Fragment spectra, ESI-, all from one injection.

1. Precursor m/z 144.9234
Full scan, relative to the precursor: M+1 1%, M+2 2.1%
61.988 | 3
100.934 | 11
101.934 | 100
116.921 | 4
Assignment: Reads as inorganic or metal-containing ion. (p = 0.80). Retention time: 0.0 min. Collision energy 40.

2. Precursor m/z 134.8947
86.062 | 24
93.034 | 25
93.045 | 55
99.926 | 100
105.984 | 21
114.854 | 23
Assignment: Unassigned. Retention time: 0.0 min. Collision energy 40.

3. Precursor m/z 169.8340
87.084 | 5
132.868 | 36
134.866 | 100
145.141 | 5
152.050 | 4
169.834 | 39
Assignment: Reads as inorganic or metal-containing ion. This scan alone may not settle the call. (p = 0.78). Retention time: 0.0 min. Collision energy 40.

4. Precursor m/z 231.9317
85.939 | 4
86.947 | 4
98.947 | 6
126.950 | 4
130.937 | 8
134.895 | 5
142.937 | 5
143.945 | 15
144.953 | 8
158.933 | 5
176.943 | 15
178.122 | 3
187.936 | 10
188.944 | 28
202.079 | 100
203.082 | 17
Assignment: Reads as inorganic or metal-containing ion. (p = 0.80). Retention time: 0.0 min. Collision energy 40.

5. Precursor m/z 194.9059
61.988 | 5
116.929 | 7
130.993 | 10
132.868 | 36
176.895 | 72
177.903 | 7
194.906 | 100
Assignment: Reads as inorganic or metal-containing ion. (p = 0.80). Retention time: 0.0 min. Collision energy 40.

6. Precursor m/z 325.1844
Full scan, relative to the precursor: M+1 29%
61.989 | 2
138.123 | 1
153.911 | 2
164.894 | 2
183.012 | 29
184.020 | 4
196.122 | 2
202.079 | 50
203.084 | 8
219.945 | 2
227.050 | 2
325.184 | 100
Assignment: Tentative composition C18H29O3S-. Retention time: 0.0 min. Collision energy 40.

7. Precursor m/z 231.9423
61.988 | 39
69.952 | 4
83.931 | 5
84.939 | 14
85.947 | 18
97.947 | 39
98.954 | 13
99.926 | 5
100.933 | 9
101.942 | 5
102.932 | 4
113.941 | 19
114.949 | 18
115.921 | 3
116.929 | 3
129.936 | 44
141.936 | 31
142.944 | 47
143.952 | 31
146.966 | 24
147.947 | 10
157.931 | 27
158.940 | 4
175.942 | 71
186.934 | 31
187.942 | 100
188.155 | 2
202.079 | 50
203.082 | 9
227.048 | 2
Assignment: Reads as inorganic or metal-containing ion. (p = 0.80) The spectrum may be mixed. Retention time: 0.1 min. Collision energy 40.

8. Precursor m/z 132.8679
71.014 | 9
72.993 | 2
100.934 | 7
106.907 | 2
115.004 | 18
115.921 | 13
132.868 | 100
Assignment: Unknown. Retention time: 0.1 min. Collision energy 40.

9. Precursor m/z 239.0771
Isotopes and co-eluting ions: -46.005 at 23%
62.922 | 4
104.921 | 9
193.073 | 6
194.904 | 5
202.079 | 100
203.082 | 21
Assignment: Tentative composition C8H15O8-. Some main peaks are unassigned, so the spectrum may be mixed. Retention time: 0.1 min. Collision energy 40.

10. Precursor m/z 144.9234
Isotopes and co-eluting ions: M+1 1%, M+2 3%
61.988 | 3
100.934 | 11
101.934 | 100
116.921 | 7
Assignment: Reads as inorganic or metal-containing ion. (p = 0.80). Retention time: 0.1 min. Collision energy 40.

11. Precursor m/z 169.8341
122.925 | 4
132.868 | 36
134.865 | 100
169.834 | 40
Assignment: Reads as inorganic or metal-containing ion. (p = 0.80). Retention time: 0.1 min. Collision energy 40.

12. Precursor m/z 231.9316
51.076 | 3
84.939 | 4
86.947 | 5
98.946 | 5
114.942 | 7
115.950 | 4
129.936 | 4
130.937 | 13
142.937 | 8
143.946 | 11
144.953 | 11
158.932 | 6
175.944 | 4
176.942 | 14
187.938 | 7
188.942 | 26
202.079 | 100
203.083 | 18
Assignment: Reads as inorganic or metal-containing ion. (p = 0.80). Retention time: 0.1 min. Collision energy 40.

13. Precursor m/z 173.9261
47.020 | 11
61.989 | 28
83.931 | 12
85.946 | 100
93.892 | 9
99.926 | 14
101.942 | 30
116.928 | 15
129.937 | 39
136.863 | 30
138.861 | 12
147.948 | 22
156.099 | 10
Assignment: Reads as inorganic or metal-containing ion. (p = 0.80). Retention time: 0.1 min. Collision energy 40.

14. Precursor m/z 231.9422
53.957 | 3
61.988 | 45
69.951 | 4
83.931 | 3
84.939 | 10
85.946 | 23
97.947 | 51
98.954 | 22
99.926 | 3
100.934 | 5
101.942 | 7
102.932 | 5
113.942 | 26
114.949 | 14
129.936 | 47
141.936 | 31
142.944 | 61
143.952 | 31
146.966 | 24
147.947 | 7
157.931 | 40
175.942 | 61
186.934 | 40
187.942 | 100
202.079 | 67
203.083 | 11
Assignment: Reads as inorganic or metal-containing ion. (p = 0.80) The spectrum may be mixed. Retention time: 0.1 min. Collision energy 40.

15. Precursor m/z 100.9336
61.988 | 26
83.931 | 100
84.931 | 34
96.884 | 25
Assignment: Reads as inorganic or metal-containing ion. (p = 0.65). Retention time: 0.1 min. Collision energy 40.

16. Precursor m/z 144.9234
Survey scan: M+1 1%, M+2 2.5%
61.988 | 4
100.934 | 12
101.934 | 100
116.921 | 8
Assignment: Reads as inorganic or metal-containing ion. (p = 0.80). Retention time: 0.1 min. Collision energy 40.

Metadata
Acquired on: Thermo Orbitrap Exploris 240
Study design: Gastrolobium bilobum plants were studied to find the biosynthetic pathway leading to fluoroacetate. Plants were grown with or without sodium fluoride or fed 13C-labelled precursors, and different tissues were extracted and analysed by untargeted HILIC LC-MS.
Run type: pooled QC
Sample metadata: treatment factor: No Treatment; tissue factor: Pooled Sample; chromatography: HILIC; Acquity BEH (50 mm length × 2.1 mm i.d. 1.7 µm particle size)
Project: Untargeted analysis of Gastrolobium bilobum
